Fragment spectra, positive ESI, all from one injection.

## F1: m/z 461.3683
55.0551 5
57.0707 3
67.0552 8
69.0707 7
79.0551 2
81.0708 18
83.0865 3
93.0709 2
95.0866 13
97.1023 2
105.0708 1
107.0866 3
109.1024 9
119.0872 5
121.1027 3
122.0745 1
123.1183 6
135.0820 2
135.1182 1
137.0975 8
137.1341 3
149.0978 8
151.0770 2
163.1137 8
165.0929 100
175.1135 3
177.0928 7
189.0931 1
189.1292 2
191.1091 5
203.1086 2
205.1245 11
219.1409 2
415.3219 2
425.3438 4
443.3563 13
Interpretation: Composition C29H49O4+; not identified further. Much of the strong signal is not assigned to this ion. RT 8.1 min.

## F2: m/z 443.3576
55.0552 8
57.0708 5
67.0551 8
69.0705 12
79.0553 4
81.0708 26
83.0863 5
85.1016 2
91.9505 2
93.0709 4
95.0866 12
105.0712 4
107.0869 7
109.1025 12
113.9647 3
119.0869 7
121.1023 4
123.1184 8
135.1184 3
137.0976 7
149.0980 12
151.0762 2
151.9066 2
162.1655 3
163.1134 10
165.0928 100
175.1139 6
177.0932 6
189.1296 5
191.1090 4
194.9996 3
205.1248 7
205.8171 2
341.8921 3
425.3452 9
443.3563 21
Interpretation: Composition C29H47O3+; not identified further. This scan alone may not settle the call. Much of the strong signal is not assigned to this ion. RT 8.1 min.

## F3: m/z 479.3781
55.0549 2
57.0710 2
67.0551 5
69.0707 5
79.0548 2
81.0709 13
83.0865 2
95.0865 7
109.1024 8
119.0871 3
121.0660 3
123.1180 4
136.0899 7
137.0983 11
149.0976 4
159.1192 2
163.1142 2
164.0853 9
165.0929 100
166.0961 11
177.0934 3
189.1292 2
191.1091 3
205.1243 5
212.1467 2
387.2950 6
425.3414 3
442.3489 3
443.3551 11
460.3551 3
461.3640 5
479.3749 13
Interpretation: Ion formula probably C29H51O5+. This scan alone may not settle the call. Much of the strong signal is not assigned to this ion. RT 8.2 min.

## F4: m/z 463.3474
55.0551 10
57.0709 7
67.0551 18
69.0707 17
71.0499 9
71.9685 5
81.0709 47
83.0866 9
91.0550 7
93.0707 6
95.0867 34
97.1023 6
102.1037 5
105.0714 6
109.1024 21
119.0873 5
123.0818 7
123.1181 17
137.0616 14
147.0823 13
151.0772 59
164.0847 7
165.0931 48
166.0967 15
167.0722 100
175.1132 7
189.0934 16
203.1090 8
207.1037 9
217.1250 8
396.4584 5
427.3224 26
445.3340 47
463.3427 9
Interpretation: Ion formula probably C28H47O5+. This scan alone may not settle the call. Much of the strong signal is not assigned to this ion. RT 8.2 min.

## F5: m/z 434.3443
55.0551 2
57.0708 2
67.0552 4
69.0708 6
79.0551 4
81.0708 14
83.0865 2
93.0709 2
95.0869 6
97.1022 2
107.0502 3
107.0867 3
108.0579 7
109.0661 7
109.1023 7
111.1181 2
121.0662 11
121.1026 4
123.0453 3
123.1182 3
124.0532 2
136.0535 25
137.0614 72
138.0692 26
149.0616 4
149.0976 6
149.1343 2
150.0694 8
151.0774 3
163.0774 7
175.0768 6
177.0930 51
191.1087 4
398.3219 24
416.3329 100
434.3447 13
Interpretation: Precursor loses H2O to 416.3329, 2 H2O to 398.3219. Fragments with one fitting formula: 109.1023 C8H13+, 109.0661 C7H9O+, 95.0869 C7H11+, 81.0708 C6H9+, 69.0708 C5H9+. RT 8.2 min.

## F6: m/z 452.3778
55.0552 3
57.0708 3
69.0708 3
81.0709 8 C6H9+
83.0866 3
84.0814 5
90.1273 3
109.0660 4 C7H9O+
109.1024 6 C8H13+
123.1081 4
137.0613 100 C8H9O2+
163.0771 4
177.0928 7 C11H13O2+
191.1087 7
198.1336 3
232.8656 3
259.2870 3
280.3032 13
298.3143 6
399.3305 5
417.3399 15 C27H45O3+
433.2211 4
434.3090 6
Interpretation: Ion formula probably C27H50NO4+. RT 8.2 min.

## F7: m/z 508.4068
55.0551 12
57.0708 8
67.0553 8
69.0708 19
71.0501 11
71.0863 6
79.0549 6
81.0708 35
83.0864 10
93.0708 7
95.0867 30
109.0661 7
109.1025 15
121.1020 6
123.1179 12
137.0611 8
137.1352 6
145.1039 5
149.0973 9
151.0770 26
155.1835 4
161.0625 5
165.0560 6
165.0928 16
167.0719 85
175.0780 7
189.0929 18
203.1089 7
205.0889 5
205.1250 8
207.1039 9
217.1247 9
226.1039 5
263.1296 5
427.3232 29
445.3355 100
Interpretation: Fragments with one fitting formula: 123.1179 C9H15+, 121.1020 C9H13+, 109.1025 C8H13+, 109.0661 C7H9O+, 95.0867 C7H11+, 93.0708 C7H9+, 83.0864 C6H11+, 81.0708 C6H9+, 79.0549 C6H7+, 71.0863 C5H11+, 69.0708 C5H9+, 67.0553 C5H7+, 57.0708 C4H9+, 55.0551 C4H7+. RT 8.2 min.

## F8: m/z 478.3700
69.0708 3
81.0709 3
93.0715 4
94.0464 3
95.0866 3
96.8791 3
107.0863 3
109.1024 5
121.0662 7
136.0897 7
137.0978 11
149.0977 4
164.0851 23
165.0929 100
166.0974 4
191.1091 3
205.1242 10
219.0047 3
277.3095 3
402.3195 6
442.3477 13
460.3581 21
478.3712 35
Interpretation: Precursor loses H2O to 460.3581, 2 H2O to 442.3477. Tentative formulas, best first: C29H52NO2S+ (86% of fragment height). RT 8.2 min.

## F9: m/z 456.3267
50.0649 6
55.9501 5
57.0709 5 C4H9+
60.0908 6
68.0534 6
95.0868 12 C7H11+
107.0874 7
109.1024 11 C8H13+
136.0096 7
192.2001 7
281.2252 8
307.2893 7
321.2809 21 C21H37O2+
456.3228 100 C27H42N3O3+ precursor
Interpretation: Ion formula probably C27H42N3O3+. This scan alone may not settle the call. RT 8.2 min.

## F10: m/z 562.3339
53.9212 2
60.0816 5 C3H10N+
71.0739 4
76.0518 2
86.0974 23 C5H12N+
104.1082 100 C5H14NO+
283.6891 2
308.1595 2
458.7276 2
503.2588 23
562.3334 14 C26H54KNO7P+ precursor
Interpretation: Tentatively the lipid LPC 18:0 (C26H54NO7P, [M+K]+). This scan alone may not settle the call. RT 8.3 min.

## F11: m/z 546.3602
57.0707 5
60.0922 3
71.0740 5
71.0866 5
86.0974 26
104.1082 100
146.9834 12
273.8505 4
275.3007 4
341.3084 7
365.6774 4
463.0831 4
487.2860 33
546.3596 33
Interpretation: Precursor loses C3H9N to 487.2860. Fragments with one fitting formula: 104.1082 C5H14NO+, 86.0974 C5H12N+. Tentative formulas, best first: C35H48NO4+ (69% of fragment height). RT 8.3 min.

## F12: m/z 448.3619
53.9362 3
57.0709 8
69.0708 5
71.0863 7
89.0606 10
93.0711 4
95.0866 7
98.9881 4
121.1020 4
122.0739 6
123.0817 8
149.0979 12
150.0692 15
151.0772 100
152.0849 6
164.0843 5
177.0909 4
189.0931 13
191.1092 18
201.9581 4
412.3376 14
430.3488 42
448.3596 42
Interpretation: Precursor loses H2O to 430.3488, 2 H2O to 412.3376. Fragments with one fitting formula: 123.0817 C8H11O+, 95.0866 C7H11+, 89.0606 C4H9O2+, 71.0863 C5H11+, 57.0709 C4H9+. RT 8.3 min.

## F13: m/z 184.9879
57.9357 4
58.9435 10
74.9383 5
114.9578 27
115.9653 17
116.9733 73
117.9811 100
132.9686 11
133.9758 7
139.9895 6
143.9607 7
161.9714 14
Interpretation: Reads as inorganic or metal-containing ion. RT 8.3 min.

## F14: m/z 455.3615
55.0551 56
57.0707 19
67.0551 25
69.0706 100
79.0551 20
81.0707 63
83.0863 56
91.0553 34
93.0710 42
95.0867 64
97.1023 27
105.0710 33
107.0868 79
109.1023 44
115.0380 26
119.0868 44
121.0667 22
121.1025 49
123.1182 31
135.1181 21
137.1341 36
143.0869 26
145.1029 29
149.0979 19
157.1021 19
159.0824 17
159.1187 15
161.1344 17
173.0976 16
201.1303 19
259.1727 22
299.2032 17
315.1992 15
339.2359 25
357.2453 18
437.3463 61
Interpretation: Fragments with one fitting formula: 157.1021 C12H13+, 137.1341 C10H17+, 135.1181 C10H15+, 123.1182 C9H15+, 121.1025 C9H13+, 109.1023 C8H13+, 107.0868 C8H11+, 97.1023 C7H13+, 95.0867 C7H11+, 93.0710 C7H9+, 83.0863 C6H11+, 81.0707 C6H9+, 79.0551 C6H7+, 69.0706 C5H9+, 67.0551 C5H7+, 57.0707 C4H9+, 55.0551 C4H7+. RT 8.4 min.

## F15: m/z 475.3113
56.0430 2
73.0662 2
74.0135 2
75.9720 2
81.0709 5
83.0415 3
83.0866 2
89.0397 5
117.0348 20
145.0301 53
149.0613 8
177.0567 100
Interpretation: Ion formula probably C28H43O6+. Much of the strong signal is not assigned to this ion. RT 8.4 min.

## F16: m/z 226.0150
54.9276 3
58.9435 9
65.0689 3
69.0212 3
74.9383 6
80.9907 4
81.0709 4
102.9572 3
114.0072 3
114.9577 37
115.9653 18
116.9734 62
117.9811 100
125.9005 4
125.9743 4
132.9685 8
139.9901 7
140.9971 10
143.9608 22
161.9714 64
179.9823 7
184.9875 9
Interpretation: Reads as inorganic or metal-containing ion. RT 8.4 min.

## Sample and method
Sample origin: Mus musculus
MS platform: Q Exactive
Data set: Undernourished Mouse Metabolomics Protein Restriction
